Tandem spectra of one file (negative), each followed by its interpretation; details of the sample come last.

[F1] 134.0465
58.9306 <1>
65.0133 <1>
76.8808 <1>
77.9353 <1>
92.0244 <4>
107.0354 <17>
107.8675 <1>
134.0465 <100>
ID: Losses from the precursor: HCN to 107.0354. Ranked ion formulas (unconfirmed): C4H8NO4- (41% of fragment height). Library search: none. It comes off at 6.2 min.

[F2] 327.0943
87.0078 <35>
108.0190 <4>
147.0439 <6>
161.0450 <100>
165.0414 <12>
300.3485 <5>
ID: Losses from the precursor: C6H10O5 to 165.0414. Ranked ion formulas (unconfirmed): C12H15N4O7- (72% of fragment height). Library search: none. It comes off at 6.0 min.

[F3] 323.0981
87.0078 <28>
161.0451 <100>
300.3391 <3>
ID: Ion formula probably C12H19O10-. (p = 0.72). It comes off at 5.6 min.
Assigned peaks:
161.0451 C6H9O5-

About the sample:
Source: Homo sapiens
MS platform: Thermo Q Exactive HF hybrid Orbitrap
Clinical group: peanut allergic
Material: feces
Time: infancy
This injection: chromatography: HILIC; SeQuant ZIC-pHILIC (150 x 2.1 mm,5um); allergic infant: Allergic infant
Study: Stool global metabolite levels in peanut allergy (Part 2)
